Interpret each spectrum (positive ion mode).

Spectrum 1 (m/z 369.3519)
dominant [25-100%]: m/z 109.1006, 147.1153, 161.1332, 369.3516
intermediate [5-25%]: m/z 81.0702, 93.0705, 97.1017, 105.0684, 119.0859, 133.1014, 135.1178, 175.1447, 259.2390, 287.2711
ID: The ion is C27H45+. A better scan would help confirm this. It comes off at 9.1 min.

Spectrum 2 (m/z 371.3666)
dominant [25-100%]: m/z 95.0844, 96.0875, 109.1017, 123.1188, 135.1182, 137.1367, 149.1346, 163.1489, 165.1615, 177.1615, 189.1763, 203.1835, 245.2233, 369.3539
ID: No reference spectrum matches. No formula scored well. Fragments with one fitting formula: 163.1489 C12H19+, 109.1017 C8H13+. It comes off at 9.4 min.

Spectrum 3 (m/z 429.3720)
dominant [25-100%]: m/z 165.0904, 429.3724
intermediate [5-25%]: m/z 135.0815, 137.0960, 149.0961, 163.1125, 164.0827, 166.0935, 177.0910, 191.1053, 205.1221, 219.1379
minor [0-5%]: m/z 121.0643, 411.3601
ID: Ion C29H49O2+, likely [M+H]+ of C29H48O2; structure open. Likely class: Prenol lipids. It comes off at 9.1 min.
Annotated peaks: 429.3724: C29H49O2+ (precursor) | 219.1379: C14H19O2+ | 205.1221: C13H17O2+ | 177.0910: C11H13O2+ | 165.0904: C10H13O2+ | 164.0827: C10H12O2+• | 163.1125: C11H15O+ | 149.0961: C10H13O+ | 137.0960: C9H13O+ | 135.0815: C9H11O+ | 121.0643: C8H9O+
Ranked candidates for C29H48O2 [M+H]+: C=C(C)CCCC(C)CCCC(C)CCCC1(C)CCc2c(C)c(O)c(C)c(C)c2O1 (30%) | C=C(C)C(CCC(C)CCCC(C)C)CCC1(C)CCc2c(C)c(O)c(C)c(C)c2O1 (3%) | something else (67%)

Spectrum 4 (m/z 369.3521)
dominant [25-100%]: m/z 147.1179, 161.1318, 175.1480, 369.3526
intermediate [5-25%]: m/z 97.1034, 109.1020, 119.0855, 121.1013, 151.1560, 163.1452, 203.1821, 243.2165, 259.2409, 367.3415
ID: The ion is C27H45+. A better scan would help confirm this. It comes off at 9.1 min.

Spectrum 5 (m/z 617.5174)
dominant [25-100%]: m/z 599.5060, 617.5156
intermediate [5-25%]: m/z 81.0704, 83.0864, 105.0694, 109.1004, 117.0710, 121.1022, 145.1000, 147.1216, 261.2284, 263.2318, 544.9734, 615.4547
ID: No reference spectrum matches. No formula scored well. Precursor loses H2O to 599.5060. Fragments with one fitting formula: 105.0694 C8H9+, 83.0864 C6H11+, 81.0704 C6H9+. It comes off at 9.1 min.

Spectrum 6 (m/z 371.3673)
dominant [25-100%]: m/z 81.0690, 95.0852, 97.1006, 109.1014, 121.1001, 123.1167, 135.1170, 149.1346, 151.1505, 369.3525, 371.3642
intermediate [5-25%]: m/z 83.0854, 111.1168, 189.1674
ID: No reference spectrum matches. No formula scored well. Fragments with one fitting formula: 135.1170 C10H15+, 123.1167 C9H15+, 111.1168 C8H15+, 109.1014 C8H13+, 97.1006 C7H13+, 95.0852 C7H11+, 83.0854 C6H11+. It comes off at 9.4 min.

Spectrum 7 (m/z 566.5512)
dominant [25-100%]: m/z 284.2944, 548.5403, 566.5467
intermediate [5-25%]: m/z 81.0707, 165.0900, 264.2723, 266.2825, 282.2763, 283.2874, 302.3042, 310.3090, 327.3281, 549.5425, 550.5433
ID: A weak lead: Cer 36:1;O2, C36H71NO3, [M+H]+. A better scan would help confirm this. It comes off at 9.1 min.
Annotated peaks: 566.5467: C36H72NO3+ (precursor) | 548.5403: C36H70NO2+ (H2O lost) | 302.3042: C18H40NO2+ | 284.2944: C18H38NO+ | 81.0707: C6H9+

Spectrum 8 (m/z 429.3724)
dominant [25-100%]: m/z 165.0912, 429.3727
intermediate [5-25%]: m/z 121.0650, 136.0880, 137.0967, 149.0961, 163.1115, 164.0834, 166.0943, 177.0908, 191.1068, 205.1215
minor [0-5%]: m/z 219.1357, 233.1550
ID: Ion C29H49O2+, likely [M+H]+ of C29H48O2; structure open. Likely class: Prenol lipids. It comes off at 9.0 min.
Annotated peaks: 429.3727: C29H49O2+ (precursor) | 205.1215: C13H17O2+ | 191.1068: C12H15O2+ | 177.0908: C11H13O2+ | 165.0912: C10H13O2+ | 164.0834: C10H12O2+• | 163.1115: C11H15O+ | 149.0961: C10H13O+ | 137.0967: C9H13O+ | 121.0650: C8H9O+
Ranked candidates for C29H48O2 [M+H]+: C=C(C)CCCC(C)CCCC(C)CCCC1(C)CCc2c(C)c(O)c(C)c(C)c2O1 (30%) | C=C(C)C(CCC(C)CCCC(C)C)CCC1(C)CCc2c(C)c(O)c(C)c(C)c2O1 (3%) | something else (67%)

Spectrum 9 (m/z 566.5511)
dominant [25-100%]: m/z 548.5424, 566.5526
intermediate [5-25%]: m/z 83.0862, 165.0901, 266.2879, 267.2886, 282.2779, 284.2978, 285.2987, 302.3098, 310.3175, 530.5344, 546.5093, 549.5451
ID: A weak lead: Cer 36:1;O2, C36H71NO3, [M+H]+. A better scan would help confirm this. It comes off at 9.2 min.
Annotated peaks: 566.5526: C36H72NO3+ (precursor) | 548.5424: C36H70NO2+ (H2O lost) | 83.0862: C6H11+

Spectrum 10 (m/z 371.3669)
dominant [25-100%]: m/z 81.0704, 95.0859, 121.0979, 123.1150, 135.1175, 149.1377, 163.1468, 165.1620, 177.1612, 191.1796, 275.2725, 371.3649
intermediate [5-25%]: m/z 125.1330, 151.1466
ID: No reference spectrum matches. No formula scored well. Fragments with one fitting formula: 135.1175 C10H15+, 125.1330 C9H17+, 95.0859 C7H11+, 81.0704 C6H9+. It comes off at 9.4 min.

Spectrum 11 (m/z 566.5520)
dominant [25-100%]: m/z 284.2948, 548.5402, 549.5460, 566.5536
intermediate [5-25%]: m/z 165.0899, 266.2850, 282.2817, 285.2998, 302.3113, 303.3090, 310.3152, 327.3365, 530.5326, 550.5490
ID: A weak lead: Cer 36:1;O2, C36H71NO3, [M+H]+. A better scan would help confirm this. It comes off at 9.1 min.
Annotated peaks: 566.5536: C36H72NO3+ (precursor) | 548.5402: C36H70NO2+ (H2O lost) | 530.5326: C36H68NO+ (2 H2O lost) | 284.2948: C18H38NO+ | 266.2850: C18H36N+

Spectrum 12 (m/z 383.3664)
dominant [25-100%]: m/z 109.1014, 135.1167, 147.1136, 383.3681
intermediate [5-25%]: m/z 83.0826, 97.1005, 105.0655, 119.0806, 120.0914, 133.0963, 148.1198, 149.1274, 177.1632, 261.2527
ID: The ion is C28H47+. It comes off at 9.4 min.

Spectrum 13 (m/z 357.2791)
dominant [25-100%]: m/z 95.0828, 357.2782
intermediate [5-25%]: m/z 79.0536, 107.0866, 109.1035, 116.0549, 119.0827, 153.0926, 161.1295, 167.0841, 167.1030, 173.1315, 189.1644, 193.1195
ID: Best ion formula, uncertain: C24H37O2+. It comes off at 9.9 min.

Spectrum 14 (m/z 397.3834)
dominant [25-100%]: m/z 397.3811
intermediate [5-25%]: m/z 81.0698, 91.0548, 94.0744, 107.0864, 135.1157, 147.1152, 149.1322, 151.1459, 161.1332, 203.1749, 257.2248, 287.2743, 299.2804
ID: Best ion formula, uncertain: C29H49+. It comes off at 9.7 min.

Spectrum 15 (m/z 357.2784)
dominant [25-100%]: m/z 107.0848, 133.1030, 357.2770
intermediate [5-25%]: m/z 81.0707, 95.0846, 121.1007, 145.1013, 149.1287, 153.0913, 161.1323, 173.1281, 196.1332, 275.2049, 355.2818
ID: Best ion formula, uncertain: C24H37O2+. It comes off at 9.9 min.

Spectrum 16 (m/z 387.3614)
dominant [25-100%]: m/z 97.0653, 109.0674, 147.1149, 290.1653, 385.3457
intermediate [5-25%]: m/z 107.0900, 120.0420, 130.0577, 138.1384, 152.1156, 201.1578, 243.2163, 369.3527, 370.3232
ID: The ion is C27H47O+. Some main peaks are unassigned, so the spectrum may be mixed. It comes off at 9.0 min.

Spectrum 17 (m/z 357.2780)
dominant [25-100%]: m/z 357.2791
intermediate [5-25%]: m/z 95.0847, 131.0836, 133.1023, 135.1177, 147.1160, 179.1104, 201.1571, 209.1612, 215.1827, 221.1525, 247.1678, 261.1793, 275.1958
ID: The ion is C24H37O2+. It comes off at 9.3 min.

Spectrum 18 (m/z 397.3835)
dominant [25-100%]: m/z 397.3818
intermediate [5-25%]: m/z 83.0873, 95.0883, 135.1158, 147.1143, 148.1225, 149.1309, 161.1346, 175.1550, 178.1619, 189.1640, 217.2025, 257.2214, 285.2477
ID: Best ion formula, uncertain: C29H49+. It comes off at 9.7 min.

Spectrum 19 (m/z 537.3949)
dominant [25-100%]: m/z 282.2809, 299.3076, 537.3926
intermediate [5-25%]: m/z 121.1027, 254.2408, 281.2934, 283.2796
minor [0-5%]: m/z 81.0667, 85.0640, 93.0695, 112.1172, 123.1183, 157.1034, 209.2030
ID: Best ion formula, uncertain: C35H53O4+. A better scan would help confirm this. It comes off at 9.3 min.

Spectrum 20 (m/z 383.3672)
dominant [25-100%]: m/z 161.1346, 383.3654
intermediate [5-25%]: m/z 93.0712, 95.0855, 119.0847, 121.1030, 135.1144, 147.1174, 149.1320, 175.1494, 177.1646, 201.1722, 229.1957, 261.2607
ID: Best ion formula, uncertain: C28H47+. It comes off at 9.4 min.

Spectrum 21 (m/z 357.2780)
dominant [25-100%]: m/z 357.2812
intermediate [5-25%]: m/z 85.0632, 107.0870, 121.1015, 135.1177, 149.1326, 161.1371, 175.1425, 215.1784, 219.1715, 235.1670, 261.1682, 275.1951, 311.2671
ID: The ion is C24H37O2+. It comes off at 9.4 min.

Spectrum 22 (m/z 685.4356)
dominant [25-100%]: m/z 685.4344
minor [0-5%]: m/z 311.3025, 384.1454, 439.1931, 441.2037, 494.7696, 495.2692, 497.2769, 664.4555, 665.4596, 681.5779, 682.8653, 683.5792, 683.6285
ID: Best ion formula, uncertain: C42H63NaO4P+. Another ion of the same compound would help confirm this. It comes off at 9.2 min.

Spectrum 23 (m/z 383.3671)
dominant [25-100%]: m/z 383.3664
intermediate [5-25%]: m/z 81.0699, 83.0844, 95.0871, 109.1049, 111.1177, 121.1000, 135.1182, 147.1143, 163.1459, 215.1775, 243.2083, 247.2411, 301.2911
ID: Best ion formula, uncertain: C28H47+. It comes off at 9.4 min.

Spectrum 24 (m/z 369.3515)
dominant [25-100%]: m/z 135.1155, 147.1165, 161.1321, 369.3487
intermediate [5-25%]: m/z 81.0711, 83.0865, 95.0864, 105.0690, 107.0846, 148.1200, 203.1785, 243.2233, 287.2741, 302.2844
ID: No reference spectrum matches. No formula scored well. Fragments with one fitting formula: 161.1321 C12H17+, 147.1165 C11H15+, 95.0864 C7H11+. It comes off at 9.1 min.

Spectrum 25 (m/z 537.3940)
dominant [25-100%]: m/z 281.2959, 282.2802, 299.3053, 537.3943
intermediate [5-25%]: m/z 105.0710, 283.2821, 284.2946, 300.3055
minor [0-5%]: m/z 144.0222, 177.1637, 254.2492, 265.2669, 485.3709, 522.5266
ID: Best ion formula, uncertain: C35H53O4+. A better scan would help confirm this. Some main peaks are unassigned, so the spectrum may be mixed. It comes off at 9.3 min.

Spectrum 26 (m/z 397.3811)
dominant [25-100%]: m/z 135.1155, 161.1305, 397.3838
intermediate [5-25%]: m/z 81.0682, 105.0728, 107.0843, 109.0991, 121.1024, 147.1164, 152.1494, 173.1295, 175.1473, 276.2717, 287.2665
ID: Best ion formula, uncertain: C29H49+. A better scan would help confirm this. It comes off at 9.7 min.

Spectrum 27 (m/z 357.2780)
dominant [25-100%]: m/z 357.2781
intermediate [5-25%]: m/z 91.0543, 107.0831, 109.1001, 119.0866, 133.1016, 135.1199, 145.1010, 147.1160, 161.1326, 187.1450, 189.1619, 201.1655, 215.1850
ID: The ion is C24H37O2+. It comes off at 9.3 min.

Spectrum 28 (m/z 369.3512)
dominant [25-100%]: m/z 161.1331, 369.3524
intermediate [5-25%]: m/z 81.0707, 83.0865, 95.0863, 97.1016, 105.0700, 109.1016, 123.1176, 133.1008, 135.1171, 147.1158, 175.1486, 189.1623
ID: [M+H-H2O]+ of C27H46O; best candidate, uncertain: Cholesterol, CC(C)CCCC(C)C1CCC2C3CC=C4CC(O)CCC4(C)C3CCC12C. Likely class: Steroids and steroid derivatives. It comes off at 9.1 min.
Annotated peaks: 369.3524: C27H45+ (precursor) | 175.1486: C13H19+ | 161.1331: C12H17+ | 135.1171: C10H15+ | 133.1008: C10H13+ | 123.1176: C9H15+ | 109.1016: C8H13+ | 105.0700: C8H9+ | 97.1016: C7H13+ | 95.0863: C7H11+ | 83.0865: C6H11+ | 81.0707: C6H9+
Ranked candidates for C27H46O [M+H-H2O]+: Cholesterol, CC(C)CCCC(C)C1CCC2C3CC=C4CC(O)CCC4(C)C3CCC12C (60%) | something else (40%)

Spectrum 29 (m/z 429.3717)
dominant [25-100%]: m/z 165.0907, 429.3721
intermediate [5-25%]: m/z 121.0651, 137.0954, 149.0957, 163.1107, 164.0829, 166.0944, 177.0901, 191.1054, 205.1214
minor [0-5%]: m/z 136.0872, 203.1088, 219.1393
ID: Ion C29H49O2+, likely [M+H]+ of C29H48O2; structure open. Likely class: Prenol lipids. It comes off at 9.0 min.
Annotated peaks: 429.3721: C29H49O2+ (precursor) | 165.0907: C10H13O2+ | 164.0829: C10H12O2+• | 149.0957: C10H13O+ | 137.0954: C9H13O+ | 121.0651: C8H9O+
Ranked candidates for C29H48O2 [M+H]+: C=C(C)CCCC(C)CCCC(C)CCCC1(C)CCc2c(C)c(O)c(C)c(C)c2O1 (30%) | C=C(C)C(CCC(C)CCCC(C)C)CCC1(C)CCc2c(C)c(O)c(C)c(C)c2O1 (3%) | something else (67%)

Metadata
Organism: Homo sapiens
Mass spectrometer: maXis
Study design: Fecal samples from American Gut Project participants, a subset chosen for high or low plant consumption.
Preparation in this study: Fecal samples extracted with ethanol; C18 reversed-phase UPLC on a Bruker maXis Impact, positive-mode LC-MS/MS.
Method: C18 RP-UPLC, Bruker maXis Impact, positive mode
Material: feces
Extract: ethanol
Title: AGP high/low plant consumption subset
